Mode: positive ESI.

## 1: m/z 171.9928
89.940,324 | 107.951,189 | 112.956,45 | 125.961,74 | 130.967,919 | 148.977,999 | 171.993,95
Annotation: Reads as inorganic or metal-containing ion. Confidence 0.80. Observed at 10.8 min.

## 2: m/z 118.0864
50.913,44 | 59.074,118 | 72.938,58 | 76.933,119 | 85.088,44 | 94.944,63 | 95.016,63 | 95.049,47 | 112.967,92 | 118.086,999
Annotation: Best ion formula, uncertain: C5H12NO2+. Observed at 10.8 min.

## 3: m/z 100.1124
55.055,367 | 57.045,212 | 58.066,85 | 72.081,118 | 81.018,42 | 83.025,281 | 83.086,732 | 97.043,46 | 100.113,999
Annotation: Likely formula C6H13N ([M+H]+, ion C6H14N+). Confidence 0.87. Observed at 10.9 min.
Annotated peaks: 100.113 = C6H14N+ precursor | 83.086 = C6H11+ loss of NH3 | 72.081 = C4H10N+ loss of C2H4 | 58.066 = C3H8N+ loss of C3H6 | 55.055 = C4H7+ loss of C2H7N
Ranked candidates for C6H13N [M+H]+: Cyclohexylamine, NC1CCCCC1 (0.39) | none of these (0.61)

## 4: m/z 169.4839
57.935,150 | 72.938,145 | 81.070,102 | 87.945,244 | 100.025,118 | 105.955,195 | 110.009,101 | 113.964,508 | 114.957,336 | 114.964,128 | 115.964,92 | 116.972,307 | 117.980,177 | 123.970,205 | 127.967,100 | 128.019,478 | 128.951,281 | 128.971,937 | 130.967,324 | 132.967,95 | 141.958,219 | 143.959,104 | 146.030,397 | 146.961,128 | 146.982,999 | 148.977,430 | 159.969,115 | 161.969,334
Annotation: No annotation. Observed at 10.9 min.

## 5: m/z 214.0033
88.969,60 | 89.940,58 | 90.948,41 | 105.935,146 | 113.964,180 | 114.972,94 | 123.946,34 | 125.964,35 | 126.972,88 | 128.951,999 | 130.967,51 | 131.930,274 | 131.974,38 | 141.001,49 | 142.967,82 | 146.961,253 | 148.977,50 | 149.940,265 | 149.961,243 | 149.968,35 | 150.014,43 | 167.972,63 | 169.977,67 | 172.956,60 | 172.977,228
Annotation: Reads as inorganic or metal-containing ion. Confidence 0.80. Observed at 10.9 min.

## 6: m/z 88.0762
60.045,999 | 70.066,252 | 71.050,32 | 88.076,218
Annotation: Likely formula C4H9NO ([M+H]+, ion C4H10NO+). Confidence 0.78. Observed at 10.9 min.
Annotated peaks: 88.076 = C4H10NO+ precursor | 70.066 = C4H8N+ loss of H2O | 60.045 = C2H6NO+ loss of C2H4
Ranked candidates for C4H9NO [M+H]+: N-ethylacetamide, CCNC(C)=O (0.32) | Butyramide, CCCC(N)=O (0.08) | none of these (0.60)

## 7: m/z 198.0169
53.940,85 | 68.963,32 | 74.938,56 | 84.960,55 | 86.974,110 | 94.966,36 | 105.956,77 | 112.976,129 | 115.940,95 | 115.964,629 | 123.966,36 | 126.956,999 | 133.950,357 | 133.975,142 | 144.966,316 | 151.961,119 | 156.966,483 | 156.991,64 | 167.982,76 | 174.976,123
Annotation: Reads as inorganic or metal-containing ion. Confidence 0.80. Observed at 10.9 min.

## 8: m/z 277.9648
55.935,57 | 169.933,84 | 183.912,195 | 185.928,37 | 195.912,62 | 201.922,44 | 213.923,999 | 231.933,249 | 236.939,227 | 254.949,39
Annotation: Reads as inorganic or metal-containing ion. Confidence 0.80. Observed at 10.9 min.

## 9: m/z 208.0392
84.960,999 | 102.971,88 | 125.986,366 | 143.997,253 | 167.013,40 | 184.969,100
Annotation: Likely calcium adduct ion: CaC7H10N3O2+. Confidence 0.66. Observed at 10.9 min.

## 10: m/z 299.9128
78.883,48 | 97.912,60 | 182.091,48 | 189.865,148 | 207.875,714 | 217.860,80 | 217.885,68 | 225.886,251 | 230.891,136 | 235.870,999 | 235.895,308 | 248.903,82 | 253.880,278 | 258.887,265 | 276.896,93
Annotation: Reads as inorganic or metal-containing ion. Confidence 0.80. Observed at 10.9 min.

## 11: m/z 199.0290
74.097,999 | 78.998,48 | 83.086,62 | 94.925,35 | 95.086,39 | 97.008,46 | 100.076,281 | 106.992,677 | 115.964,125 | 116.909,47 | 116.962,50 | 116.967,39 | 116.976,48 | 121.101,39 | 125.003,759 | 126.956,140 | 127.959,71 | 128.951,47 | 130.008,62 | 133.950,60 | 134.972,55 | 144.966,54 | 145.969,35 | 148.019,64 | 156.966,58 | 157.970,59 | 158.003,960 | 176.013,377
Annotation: No confident match or formula. Observed at 10.9 min.

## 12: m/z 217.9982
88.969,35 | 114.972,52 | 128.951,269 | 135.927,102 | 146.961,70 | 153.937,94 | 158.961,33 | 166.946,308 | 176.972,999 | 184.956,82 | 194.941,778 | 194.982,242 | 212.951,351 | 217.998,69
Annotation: Reads as inorganic or metal-containing ion. Confidence 0.80. Observed at 10.9 min.

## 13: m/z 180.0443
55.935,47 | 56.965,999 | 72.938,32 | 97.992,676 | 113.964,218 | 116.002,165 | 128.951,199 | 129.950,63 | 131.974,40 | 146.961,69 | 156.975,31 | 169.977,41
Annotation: Likely calcium adduct ion: CaC6H10N3O+. Confidence 0.94. Observed at 10.9 min.

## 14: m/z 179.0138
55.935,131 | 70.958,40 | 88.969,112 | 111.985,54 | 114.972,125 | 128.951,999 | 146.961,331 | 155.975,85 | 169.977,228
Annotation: Reads as inorganic or metal-containing ion. Confidence 0.80. Observed at 10.9 min.

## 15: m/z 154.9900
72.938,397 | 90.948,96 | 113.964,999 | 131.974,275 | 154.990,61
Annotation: Reads as inorganic or metal-containing ion. Confidence 0.80. Observed at 10.9 min.

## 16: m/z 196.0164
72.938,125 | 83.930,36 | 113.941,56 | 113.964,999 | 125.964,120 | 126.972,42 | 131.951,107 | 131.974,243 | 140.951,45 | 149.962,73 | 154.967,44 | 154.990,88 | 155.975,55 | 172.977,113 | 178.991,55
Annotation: Reads as inorganic or metal-containing ion. Confidence 0.80. Observed at 10.9 min.

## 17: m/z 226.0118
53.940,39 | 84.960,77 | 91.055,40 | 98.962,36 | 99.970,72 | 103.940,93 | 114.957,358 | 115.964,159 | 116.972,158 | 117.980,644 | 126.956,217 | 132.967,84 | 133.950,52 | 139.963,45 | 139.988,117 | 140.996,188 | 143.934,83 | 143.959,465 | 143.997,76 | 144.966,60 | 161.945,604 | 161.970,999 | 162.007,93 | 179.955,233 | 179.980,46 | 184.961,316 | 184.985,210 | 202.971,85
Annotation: Reads as inorganic or metal-containing ion. Confidence 0.80. Observed at 10.9 min.

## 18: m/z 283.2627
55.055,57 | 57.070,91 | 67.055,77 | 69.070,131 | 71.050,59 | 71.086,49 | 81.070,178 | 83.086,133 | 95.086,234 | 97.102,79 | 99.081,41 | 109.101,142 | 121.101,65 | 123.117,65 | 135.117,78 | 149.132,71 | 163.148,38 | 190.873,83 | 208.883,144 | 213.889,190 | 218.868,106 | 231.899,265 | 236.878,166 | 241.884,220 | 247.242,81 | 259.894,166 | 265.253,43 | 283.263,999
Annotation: Best ion formula, uncertain: C18H35O2+. Confidence 0.76. Observed at 10.9 min.
Annotated peaks: 283.263 = C18H35O2+ precursor | 265.253 = C18H33O+ loss of H2O | 149.132 = C11H17+ loss of C7H18O2 | 135.117 = C10H15+ loss of C8H20O2 | 123.117 = C9H15+ loss of C9H20O2 | 121.101 = C9H13+ loss of C9H22O2 | 109.101 = C8H13+ loss of C10H22O2 | 99.081 = C6H11O+ loss of C12H24O | 97.102 = C7H13+ loss of C11H22O2 | 95.086 = C7H11+ loss of C11H24O2 | 83.086 = C6H11+ | 81.070 = C6H9+ | 71.086 = C5H11+ | 71.050 = C4H7O+ | 69.070 = C5H9+ | 67.055 = C5H7+ | 57.070 = C4H9+ | 55.055 = C4H7+

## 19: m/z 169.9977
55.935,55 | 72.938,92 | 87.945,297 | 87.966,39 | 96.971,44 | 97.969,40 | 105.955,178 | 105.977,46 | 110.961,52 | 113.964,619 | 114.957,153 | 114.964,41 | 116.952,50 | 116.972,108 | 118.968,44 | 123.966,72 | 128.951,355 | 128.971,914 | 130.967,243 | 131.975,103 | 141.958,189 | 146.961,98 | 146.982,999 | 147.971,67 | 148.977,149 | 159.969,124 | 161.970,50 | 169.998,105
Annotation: Reads as inorganic or metal-containing ion. Confidence 0.80. Observed at 10.9 min.

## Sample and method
MS platform: Q Exactive
Method: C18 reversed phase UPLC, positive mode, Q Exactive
Run type: blank
Study: Massive Cotton pos gutcontent faeces
